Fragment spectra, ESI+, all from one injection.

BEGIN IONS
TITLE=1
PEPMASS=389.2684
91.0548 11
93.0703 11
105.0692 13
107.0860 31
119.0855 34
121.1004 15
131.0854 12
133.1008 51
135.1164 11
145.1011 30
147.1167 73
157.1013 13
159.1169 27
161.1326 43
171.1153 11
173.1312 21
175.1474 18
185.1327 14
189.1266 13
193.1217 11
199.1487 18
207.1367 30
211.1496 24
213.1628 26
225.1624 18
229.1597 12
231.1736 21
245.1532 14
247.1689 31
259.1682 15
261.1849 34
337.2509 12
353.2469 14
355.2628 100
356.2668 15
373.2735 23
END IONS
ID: The ion is C24H37O4+. Class: Steroids and steroid derivatives. Estimated probability 1.00. It comes off at 5.1 min.
Peak assignments: 91.0548 C7H7+; 93.0703 C7H9+; 105.0692 C8H9+; 107.0860 C8H11+; 119.0855 C9H11+; 121.1004 C9H13+; 131.0854 C10H11+; 133.1008 C10H13+; 135.1164 C10H15+; 145.1011 C11H13+; 147.1167 C11H15+; 157.1013 C12H13+; 159.1169 C12H15+; 161.1326 C12H17+; 175.1474 C13H19+; 185.1327 C14H17+; 189.1266 C13H17O+; 193.1217 C12H17O2+; 199.1487 C15H19+; 213.1628 C16H21+; 229.1597 C16H21O+; 231.1736 C16H23O+; 245.1532 C16H21O2+; 247.1689 C16H23O2+; 261.1849 C17H25O2+; 353.2469 C24H33O2+ (loss of 2 H2O)

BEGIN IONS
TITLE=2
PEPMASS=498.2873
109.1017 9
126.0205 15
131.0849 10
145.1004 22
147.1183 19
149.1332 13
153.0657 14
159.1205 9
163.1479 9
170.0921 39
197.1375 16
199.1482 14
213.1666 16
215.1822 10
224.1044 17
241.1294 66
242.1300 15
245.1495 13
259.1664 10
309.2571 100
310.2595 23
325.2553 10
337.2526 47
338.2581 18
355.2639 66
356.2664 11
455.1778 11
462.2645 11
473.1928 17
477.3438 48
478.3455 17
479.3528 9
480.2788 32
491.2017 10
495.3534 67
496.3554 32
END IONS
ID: Tentative composition C26H44NO6S+. It comes off at 5.2 min.

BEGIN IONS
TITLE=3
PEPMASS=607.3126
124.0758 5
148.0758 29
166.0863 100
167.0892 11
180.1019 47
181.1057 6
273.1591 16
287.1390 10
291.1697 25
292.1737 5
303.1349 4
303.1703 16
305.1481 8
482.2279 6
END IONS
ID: Ion C33H43N4O7+, likely [M+H]+ of C33H42N4O7; structure open. Estimated probability 0.72. It comes off at 5.2 min.
Peak assignments: 124.0758 C7H10NO+; 148.0758 C9H10NO+; 166.0863 C9H12NO2+; 180.1019 C10H14NO2+; 273.1591 C16H21N2O2+; 287.1390 C16H19N2O3+; 291.1697 C16H23N2O3+; 303.1349 C16H19N2O4+; 303.1703 C17H23N2O3+; 482.2279 C26H32N3O6+

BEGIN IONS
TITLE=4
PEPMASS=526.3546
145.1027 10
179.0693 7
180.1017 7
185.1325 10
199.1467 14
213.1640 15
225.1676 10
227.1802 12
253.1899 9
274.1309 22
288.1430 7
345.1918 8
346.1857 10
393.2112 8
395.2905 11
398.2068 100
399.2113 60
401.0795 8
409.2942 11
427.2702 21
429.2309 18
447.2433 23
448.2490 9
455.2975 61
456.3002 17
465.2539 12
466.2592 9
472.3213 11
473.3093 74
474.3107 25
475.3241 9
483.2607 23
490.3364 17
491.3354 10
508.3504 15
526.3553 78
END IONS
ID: Tentative composition C29H52NO5S+. This scan alone may not settle the call. It comes off at 5.2 min.

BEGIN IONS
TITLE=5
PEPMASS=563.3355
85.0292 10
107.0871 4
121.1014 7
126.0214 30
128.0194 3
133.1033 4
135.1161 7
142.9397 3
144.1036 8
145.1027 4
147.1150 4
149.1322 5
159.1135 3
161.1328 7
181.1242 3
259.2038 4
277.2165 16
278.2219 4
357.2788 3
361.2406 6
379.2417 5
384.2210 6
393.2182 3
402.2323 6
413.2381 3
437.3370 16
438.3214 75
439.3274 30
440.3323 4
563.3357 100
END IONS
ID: Tentative composition C27H51N2O8S+. Estimated probability 0.72. It comes off at 5.3 min.
Candidates for C27H50N2O8S [M+H]+, with the chance of each: C[N+](C)(C)CC(CC(=O)[O-])OC(=O)CCCCCCCC=CCCCCCCCC(=O)NCCS(=O)(=O)O (in silico) (0.18); something else (0.82)
Peak assignments: 85.0292 C4H5O2+; 121.1014 C9H13+; 126.0214 C2H8NO3S+; 128.0194 CH6NO6+; 135.1161 C10H15+; 149.1322 C11H17+; 159.1135 C7H15N2O2+; 161.1328 C12H17+; 277.2165 C18H29O2+; 357.2788 C24H37O2+; 361.2406 C19H37O4S+; 384.2210 C20H34NO4S+; 402.2323 C20H36NO5S+; 437.3370 C25H45N2O4+; 438.3214 C25H44NO5+

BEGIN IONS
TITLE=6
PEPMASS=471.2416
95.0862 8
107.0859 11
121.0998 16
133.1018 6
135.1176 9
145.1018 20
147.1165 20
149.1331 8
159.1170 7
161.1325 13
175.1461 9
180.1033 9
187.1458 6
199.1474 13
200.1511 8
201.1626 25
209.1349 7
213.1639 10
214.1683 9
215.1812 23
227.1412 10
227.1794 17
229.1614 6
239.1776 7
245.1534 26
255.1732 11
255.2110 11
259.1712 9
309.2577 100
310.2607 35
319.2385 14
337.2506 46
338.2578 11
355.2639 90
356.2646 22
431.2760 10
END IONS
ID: Ion C24H39O7S+, likely [M+H]+ of C24H38O7S; structure open. It comes off at 5.4 min.

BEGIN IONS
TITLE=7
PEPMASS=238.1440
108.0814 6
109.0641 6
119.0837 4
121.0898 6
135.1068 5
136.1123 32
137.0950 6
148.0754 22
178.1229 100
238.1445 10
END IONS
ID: Ion C13H20NO3+, likely [M+H]+ of C13H19NO3; structure open. Estimated probability 0.85. It comes off at 5.4 min.
Peak assignments: 108.0814 C7H10N+; 109.0641 C7H9O+; 136.1123 C9H14N+; 148.0754 C9H10NO+ (loss of C4H10O2); 178.1229 C11H16NO+ (loss of C2H4O2); 238.1445 C13H20NO3+ (precursor)

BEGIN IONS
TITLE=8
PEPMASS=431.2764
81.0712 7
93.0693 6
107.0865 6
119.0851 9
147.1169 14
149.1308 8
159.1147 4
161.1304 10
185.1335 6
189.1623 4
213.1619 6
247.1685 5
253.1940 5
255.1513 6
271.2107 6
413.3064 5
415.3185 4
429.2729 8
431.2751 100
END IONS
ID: Tentative composition C24H40NaO5+. Estimated probability 0.77. It comes off at 5.7 min.
Peak assignments: 93.0693 C7H9+; 107.0865 C8H11+; 119.0851 C9H11+; 147.1169 C11H15+; 247.1685 C16H23O2+

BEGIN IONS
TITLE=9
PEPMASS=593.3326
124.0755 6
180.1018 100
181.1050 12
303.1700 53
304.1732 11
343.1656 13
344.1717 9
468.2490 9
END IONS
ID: [M+H]+ of C33H44N4O6; best candidate, uncertain: Urobilinogen, CCC1=C(C)C(Cc2[nH]c(Cc3[nH]c(CC4NC(=O)C(C)=C4CC)c(C)c3CCC(=O)O)c(CCC(=O)O)c2C)NC1=O. Estimated probability 0.69. It comes off at 5.8 min.
Candidates for C33H44N4O6 [M+H]+, with the chance of each: Urobilinogen, CCC1=C(C)C(Cc2[nH]c(Cc3[nH]c(CC4NC(=O)C(C)=C4CC)c(C)c3CCC(=O)O)c(CCC(=O)O)c2C)NC1=O (0.69); CCC1=C(C)C(Cc2[nH]c(Cc3[nH]c(CC4NC(=O)C(CC)=C4C)c(C)c3CCC(=O)O)c(CCC(=O)O)c2C)NC1=O (0.06); something else (0.25)
Peak assignments: 124.0755 C7H10NO+; 180.1018 C10H14NO2+; 303.1700 C17H23N2O3+; 343.1656 C19H23N2O4+; 468.2490 C26H34N3O5+

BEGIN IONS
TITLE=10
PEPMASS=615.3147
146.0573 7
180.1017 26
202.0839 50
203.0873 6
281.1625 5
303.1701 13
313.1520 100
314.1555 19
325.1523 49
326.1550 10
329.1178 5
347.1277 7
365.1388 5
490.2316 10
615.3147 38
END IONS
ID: [M+Na]+ of C33H44N4O6; best candidate, uncertain: Urobilinogen, CCC1=C(C)C(Cc2[nH]c(Cc3[nH]c(CC4NC(=O)C(C)=C4CC)c(C)c3CCC(=O)O)c(CCC(=O)O)c2C)NC1=O. Estimated probability 0.55. It comes off at 5.8 min.
Candidates for C33H44N4O6 [M+Na]+, with the chance of each: Urobilinogen, CCC1=C(C)C(Cc2[nH]c(Cc3[nH]c(CC4NC(=O)C(C)=C4CC)c(C)c3CCC(=O)O)c(CCC(=O)O)c2C)NC1=O (0.55); CCC1=C(C)C(Cc2[nH]c(Cc3[nH]c(CC4NC(=O)C(CC)=C4C)c(C)c3CCC(=O)O)c(CCC(=O)O)c2C)NC1=O (0.16); something else (0.29)
Peak assignments: 146.0573 C7H9NNaO+; 180.1017 C10H14NO2+; 202.0839 C10H13NNaO2+; 281.1625 C16H22N2NaO+; 303.1701 C17H23N2O3+; 313.1520 C16H22N2NaO3+; 325.1523 C17H22N2NaO3+; 329.1178 C22H17O3+; 347.1277 C22H19O4+; 365.1388 C22H21O5+; 490.2316 C26H33N3NaO5+; 615.3147 C33H44N4NaO6+ (precursor)

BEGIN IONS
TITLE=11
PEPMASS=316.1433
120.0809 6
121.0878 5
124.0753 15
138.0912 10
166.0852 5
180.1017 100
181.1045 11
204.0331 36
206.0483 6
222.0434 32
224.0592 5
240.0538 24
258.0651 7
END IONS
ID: Likely calcium adduct ion: CaC13H26NO5+. Estimated probability 0.51. It comes off at 5.8 min.

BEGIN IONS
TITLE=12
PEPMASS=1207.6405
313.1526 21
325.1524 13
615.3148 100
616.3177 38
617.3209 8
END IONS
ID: The ion is C66H88N8NaO12+. Much of the strong signal is not assigned to this ion. It comes off at 5.8 min.

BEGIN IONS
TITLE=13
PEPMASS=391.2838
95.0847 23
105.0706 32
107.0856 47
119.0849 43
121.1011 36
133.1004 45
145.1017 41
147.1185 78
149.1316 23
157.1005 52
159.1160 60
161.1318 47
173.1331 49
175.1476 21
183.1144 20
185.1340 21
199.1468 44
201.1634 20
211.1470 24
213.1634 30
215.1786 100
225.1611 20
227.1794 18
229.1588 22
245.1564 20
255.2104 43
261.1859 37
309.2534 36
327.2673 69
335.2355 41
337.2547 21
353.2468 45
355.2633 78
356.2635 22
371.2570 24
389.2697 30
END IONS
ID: Ion C24H39O4+, likely [M+H]+ of C24H38O4; structure open. Estimated probability 0.81. It comes off at 5.8 min.
Candidates for C24H38O4 [M+H]+, with the chance of each: 3alpha,12beta-Dihydroxy-5beta-chol-9(11)-en-24-oic Acid, CC(CCC(=O)O)C1CCC2C3CCC4CC(O)CCC4(C)C3=CC(O)C12C (0.30); 7beta-Hydroxy-12-oxo-5beta-cholan-24-oic Acid, CC(CCC(=O)O)C1CCC2C3C(O)CC4CCCCC4(C)C3CC(=O)C12C (0.08); 3a,7k-chenodeoxy-cholic-acid, CC(CCC(=O)O)C1CCC2C3C(=O)CC4CC(O)CCC4(C)C3CCC12C (0.05); CC(CC(O)C(=O)O)C1CCC2C3CCC4CCCCC4(C)C3CC(=O)C12C (0.04); something else (0.53)
Peak assignments: 95.0847 C7H11+; 105.0706 C8H9+; 107.0856 C8H11+; 119.0849 C9H11+; 121.1011 C9H13+; 133.1004 C10H13+; 145.1017 C11H13+; 149.1316 C11H17+; 157.1005 C12H13+; 159.1160 C12H15+; 161.1318 C12H17+; 173.1331 C13H17+; 175.1476 C13H19+; 201.1634 C15H21+; 213.1634 C16H21+; 215.1786 C16H23+; 227.1794 C17H23+; 229.1588 C16H21O+; 255.2104 C19H27+; 261.1859 C17H25O2+; 327.2673 C23H35O+ (loss of CH2O2 + H2O); 355.2633 C24H35O2+ (loss of 2 H2O)

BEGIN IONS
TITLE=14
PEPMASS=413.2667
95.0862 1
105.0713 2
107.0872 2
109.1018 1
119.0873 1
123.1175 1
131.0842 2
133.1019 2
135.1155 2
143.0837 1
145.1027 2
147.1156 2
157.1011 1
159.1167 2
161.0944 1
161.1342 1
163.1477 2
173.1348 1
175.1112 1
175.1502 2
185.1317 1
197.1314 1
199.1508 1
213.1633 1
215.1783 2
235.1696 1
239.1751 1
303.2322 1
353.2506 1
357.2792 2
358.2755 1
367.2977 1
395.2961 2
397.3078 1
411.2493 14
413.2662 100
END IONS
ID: Ion C24H38NaO4+, likely [M+Na]+ of C24H38O4; structure open. It comes off at 5.9 min.

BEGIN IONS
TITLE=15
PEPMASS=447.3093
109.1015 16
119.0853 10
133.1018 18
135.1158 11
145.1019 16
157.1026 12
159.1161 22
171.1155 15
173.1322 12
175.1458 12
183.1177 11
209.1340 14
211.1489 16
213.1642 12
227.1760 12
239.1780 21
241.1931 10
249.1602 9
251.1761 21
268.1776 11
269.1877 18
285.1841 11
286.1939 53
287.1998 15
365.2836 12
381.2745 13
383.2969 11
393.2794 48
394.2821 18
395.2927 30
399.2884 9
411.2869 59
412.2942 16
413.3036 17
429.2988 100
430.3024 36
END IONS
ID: The ion is C27H43O5+. It comes off at 5.9 min.

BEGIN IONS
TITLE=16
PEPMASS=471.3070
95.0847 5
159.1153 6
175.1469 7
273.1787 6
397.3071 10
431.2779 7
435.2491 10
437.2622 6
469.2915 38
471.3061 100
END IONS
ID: Ranked ion formulas (unconfirmed): C22H48O8P+ (44% of fragment height). Losses from the precursor: C2H2O3 to 397.3071. It comes off at 5.9 min.

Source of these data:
Organism: Acinonyx jubatus
Mass spectrometer: maXis
Study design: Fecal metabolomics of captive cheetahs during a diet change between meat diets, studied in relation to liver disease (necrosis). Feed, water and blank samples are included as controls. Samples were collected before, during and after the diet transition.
Sample metadata: health: healthy; time: revert; method: C18 positive ESI maXis; material: feces
Title: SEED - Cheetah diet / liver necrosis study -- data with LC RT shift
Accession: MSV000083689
